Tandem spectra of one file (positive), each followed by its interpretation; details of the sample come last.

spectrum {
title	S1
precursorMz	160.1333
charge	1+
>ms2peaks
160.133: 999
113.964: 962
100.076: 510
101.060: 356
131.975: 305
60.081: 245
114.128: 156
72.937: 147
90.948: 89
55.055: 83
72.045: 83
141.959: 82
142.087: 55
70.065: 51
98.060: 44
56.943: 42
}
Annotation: Composition C8H18NO2+; not identified further. Elutes at 26 s.

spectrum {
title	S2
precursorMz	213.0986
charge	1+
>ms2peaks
185.104: 999 C7H13N4O2+ (CO lost)
195.114: 300
170.080: 299 C6H10N4O2+•
116.071: 243 C5H10NO2+ (C3H3N3O lost)
177.103: 218
72.081: 144 C4H10N+
167.129: 121
155.071: 105
70.066: 82 C4H8N+
88.076: 77 C4H10NO+
213.098: 63 C8H13N4O3+ (precursor)
186.107: 60
196.098: 52
}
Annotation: [M+H]+ of C8H12N4O3; best candidate, uncertain: CN(C=O)c1c(N)n(C)c(=O)n(C)c1=O. (p = 0.59). Elutes at 31 s.
Structure candidates for C8H12N4O3 [M+H]+, most likely first: CN(C=O)c1c(N)n(C)c(=O)n(C)c1=O 0.59; not listed 0.41

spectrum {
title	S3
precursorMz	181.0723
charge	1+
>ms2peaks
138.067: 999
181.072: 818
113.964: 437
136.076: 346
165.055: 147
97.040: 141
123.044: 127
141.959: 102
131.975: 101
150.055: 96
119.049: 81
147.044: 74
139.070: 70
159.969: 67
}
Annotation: Likely formula C7H8N4O2 ([M+H]+, ion C7H9N4O2+). Elutes at 23 s.

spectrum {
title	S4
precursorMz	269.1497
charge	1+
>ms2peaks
269.150: 999 C13H21N2O4+ (precursor)
169.097: 254 C8H13N2O2+
69.045: 181 C3H5N2+
101.060: 121 C5H9O2+
55.055: 66 C4H7+
124.087: 66
123.079: 56
122.072: 32
170.101: 27
125.091: 27
207.114: 24 C11H15N2O2+ (C2H6O2 lost)
151.098: 24
123.075: 23
124.083: 22
83.049: 16 C5H7O+
152.071: 14 C8H10NO2+
152.101: 13
155.043: 12
140.017: 11
81.045: 11 C4H5N2+
251.104: 10
70.065: 10 C4H8N+
253.119: 10 C12H17N2O4+ (CH4 lost)
}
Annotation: Tentative composition C13H21N2O4+. (p = 0.69). Elutes at 31 s.
Structure candidates for C13H21N2O4 [M]+, most likely first: O=C(O)CCCCn1cc[n+](CCCCC(=O)O)c1 (in silico) 0.17; not listed 0.83

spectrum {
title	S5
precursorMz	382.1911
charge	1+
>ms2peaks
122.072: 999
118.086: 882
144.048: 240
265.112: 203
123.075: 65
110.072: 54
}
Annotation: Small ions: 122.072 C6H8N3+, 118.086 C5H12NO2+, 110.072 C5H8N3+. Candidate ion formulas, none certain: C17H28N5O3S+ 0.30. Elutes at 18 s.

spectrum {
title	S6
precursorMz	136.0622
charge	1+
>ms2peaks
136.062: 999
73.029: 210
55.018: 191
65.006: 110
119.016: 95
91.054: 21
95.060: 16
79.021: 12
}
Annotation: Tentative composition C5H6N5+. Elutes at 17 s.

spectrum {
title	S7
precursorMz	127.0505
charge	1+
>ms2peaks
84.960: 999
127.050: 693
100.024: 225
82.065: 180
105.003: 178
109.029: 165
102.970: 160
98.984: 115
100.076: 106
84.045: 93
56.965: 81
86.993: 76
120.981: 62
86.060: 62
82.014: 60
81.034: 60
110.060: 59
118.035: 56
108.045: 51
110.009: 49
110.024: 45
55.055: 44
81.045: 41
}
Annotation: Tentative composition C5H7N2O2+. This scan alone may not settle the call. Much of the strong signal is not assigned to this ion. Elutes at 22 s.

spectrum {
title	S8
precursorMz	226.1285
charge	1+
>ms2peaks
126.055: 999
101.060: 585 C5H9O2+
108.045: 422
85.029: 297 C4H5O2+
55.055: 248 C4H7+
145.050: 187 C6H9O4+ (C2H11NO2 lost)
91.039: 156 C3H7O3+
97.029: 140 C5H5O2+
127.039: 131 C6H7O3+ (C2H13NO3 lost)
209.129: 119
208.097: 100
83.049: 96 C5H7O+
163.060: 94 C6H11O5+ (C2H9NO lost)
61.029: 78 C2H5O2+
182.082: 77
127.059: 68
125.079: 48
124.076: 45
102.063: 43
111.044: 43 C6H7O2+
96.044: 42
59.050: 41 C3H7O+
}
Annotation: Composition C8H20NO6+; not identified further. This scan alone may not settle the call. (p = 0.96). Elutes at 20 s.

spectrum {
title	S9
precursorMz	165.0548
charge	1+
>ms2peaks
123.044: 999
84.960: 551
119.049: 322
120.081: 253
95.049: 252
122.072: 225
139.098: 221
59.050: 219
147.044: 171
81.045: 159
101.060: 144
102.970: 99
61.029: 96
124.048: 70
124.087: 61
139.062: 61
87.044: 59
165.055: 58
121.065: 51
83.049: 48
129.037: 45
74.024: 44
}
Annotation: Neutral losses: H2O to 147.044, C2H2O to 123.044, CH2O2 to 119.049. Small ions: 123.044 C7H7O2+, 121.065 C8H9O+, 101.060 C5H9O2+, 95.049 C6H7O+, 87.044 C4H7O2+, 59.050 C3H7O+. Elutes at 22 s.

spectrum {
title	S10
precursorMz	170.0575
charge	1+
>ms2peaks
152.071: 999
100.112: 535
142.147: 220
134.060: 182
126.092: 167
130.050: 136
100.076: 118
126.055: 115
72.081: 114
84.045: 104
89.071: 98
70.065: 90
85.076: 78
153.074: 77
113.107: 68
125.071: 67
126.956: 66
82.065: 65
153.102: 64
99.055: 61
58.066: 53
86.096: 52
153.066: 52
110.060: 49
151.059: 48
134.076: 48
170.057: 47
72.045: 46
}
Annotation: Neutral losses: H3PO4 to 72.081. Small ions: 126.055 C6H8NO2+, 99.055 C4H7N2O+, 89.071 C3H9N2O+, 86.096 C5H12N+, 84.045 C4H6NO+, 82.065 C5H8N+, 72.081 C4H10N+, 70.065 C4H8N+, 58.066 C3H8N+. Elutes at 18 s.

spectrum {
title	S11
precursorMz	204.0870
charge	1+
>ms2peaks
70.065: 999 C4H8N+
112.087: 406
72.081: 106 C4H10N+
186.077: 80 C8H12NO4+ (H2O lost)
60.045: 73 C2H6NO+
144.102: 62
138.055: 59 C7H8NO2+ (CH6O3 lost)
84.045: 50 C4H6NO+
71.069: 48
144.066: 44 C6H10NO3+ (C2H4O2 lost)
101.060: 43 C5H9O2+
84.081: 42 C5H10N+
}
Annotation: Likely formula C8H13NO5 ([M+H]+, ion C8H14NO5+). (p = 0.83). Elutes at 18 s.

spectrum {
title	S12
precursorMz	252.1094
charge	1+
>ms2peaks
136.062: 999 C5H6N5+
136.076: 533 C8H10NO+
158.081: 144 C7H12NO3+ (C3H2N4 lost)
117.055: 66 C5H9O3+
101.060: 64 C5H9O2+
152.071: 58 C8H10NO2+
137.066: 55
252.109: 55 C10H14N5O3+ (precursor)
110.071: 49 C5H8N3+
}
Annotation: [M+H]+ of C10H13N5O3; a weak lead is Deoxyadenosine, Nc1ncnc2c1ncn2C1CC(O)C(CO)O1 or something close to it. (p = 0.65). Elutes at 21 s.
Structure candidates for C10H13N5O3 [M+H]+, most likely first: Deoxyadenosine, Nc1ncnc2c1ncn2C1CC(O)C(CO)O1 0.36; not listed 0.64

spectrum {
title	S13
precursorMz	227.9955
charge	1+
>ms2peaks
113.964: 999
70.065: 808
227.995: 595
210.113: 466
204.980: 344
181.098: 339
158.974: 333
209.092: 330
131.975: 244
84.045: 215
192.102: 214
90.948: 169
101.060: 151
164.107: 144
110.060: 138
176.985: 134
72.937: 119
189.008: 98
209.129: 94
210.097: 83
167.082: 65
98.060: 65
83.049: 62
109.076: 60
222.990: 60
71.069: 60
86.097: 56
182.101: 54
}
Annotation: No annotation. Elutes at 29 s.

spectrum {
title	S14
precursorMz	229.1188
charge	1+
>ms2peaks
229.118: 999 C10H17N2O4+ (precursor)
100.076: 548 C5H10NO+
114.066: 333
200.103: 287
183.113: 243 C9H15N2O2+ (CH2O2 lost)
144.077: 218
212.103: 207
211.108: 155 C10H15N2O3+ (H2O lost)
182.093: 119
203.130: 102
70.065: 102 C4H8N+
87.044: 93 C4H7O2+
84.045: 85 C4H6NO+
86.060: 84 C4H8NO+
72.081: 82 C4H10N+
114.092: 74 C6H12NO+
116.071: 65
86.097: 61 C5H12N+
74.060: 60 C3H8NO+
123.056: 56 C6H7N2O+
165.102: 55 C9H13N2O+ (CH2O2 + H2O lost)
140.071: 51 C7H10NO2+ (C3H7NO2 lost)
101.060: 48 C5H9O2+
184.109: 44
182.082: 42 C9H12NO3+ (CH5NO lost)
196.061: 40
84.081: 40 C5H10N+
186.103: 39
}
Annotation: Tentative composition C10H17N2O4+. (p = 0.77). Elutes at 19 s.

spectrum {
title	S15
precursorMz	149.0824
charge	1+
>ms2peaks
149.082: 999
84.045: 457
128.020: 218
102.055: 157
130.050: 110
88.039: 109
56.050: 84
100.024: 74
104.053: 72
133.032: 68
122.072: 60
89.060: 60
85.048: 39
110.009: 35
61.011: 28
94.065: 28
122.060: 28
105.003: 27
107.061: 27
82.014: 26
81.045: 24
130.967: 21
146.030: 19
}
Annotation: Tentative composition C7H9N4+. Another ion of the same compound would help confirm this. Much of the strong signal is not assigned to this ion. Elutes at 23 s.

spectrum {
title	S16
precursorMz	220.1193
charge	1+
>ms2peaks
220.119: 999 C10H14N5O+ (precursor)
74.060: 187 C3H8NO+
148.062: 181 C6H6N5+ (C4H8O lost)
72.081: 48 C4H10N+
86.097: 39
118.086: 35
136.062: 32 C5H6N5+ (C5H8O lost)
173.129: 29
202.109: 23 C10H12N5+ (H2O lost)
56.050: 23 C3H6N+
149.065: 12
75.064: 12
160.062: 12 C7H6N5+ (C3H8O lost)
104.053: 11
185.083: 10 C10H9N4+ (H2O + NH3 lost)
101.060: 10
201.124: 10
}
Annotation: Tentative composition C10H14N5O+. (p = 0.81). Elutes at 20 s.

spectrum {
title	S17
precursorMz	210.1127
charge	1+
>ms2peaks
110.060: 999 C6H8NO+
210.113: 951 C11H16NO3+ (precursor)
101.060: 397 C5H9O2+
124.076: 238 C7H10NO+ (C4H6O2 lost)
55.055: 191 C4H7+
87.044: 183 C4H7O2+
83.049: 85 C5H7O+
81.034: 76 C5H5O+
111.064: 68
193.930: 50
165.114: 44
164.071: 42 C9H10NO2+ (C2H6O lost)
109.076: 42
}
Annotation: Likely formula C11H15NO3 ([M+H]+, ion C11H16NO3+). (p = 0.78). Elutes at 18 s.

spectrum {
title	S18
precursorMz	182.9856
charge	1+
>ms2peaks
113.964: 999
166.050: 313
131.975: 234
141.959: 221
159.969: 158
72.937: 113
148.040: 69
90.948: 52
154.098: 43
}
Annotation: Reads as inorganic or metal-containing ion. (p = 0.80). Elutes at 27 s.

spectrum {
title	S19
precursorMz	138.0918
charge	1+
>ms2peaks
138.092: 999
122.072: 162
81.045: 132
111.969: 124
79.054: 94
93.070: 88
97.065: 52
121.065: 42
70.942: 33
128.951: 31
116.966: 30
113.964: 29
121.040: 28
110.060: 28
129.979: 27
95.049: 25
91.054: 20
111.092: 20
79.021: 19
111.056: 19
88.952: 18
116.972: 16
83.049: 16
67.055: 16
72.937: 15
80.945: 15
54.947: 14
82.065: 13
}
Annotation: Tentative composition C8H12NO+. This scan alone may not settle the call. Elutes at 29 s.

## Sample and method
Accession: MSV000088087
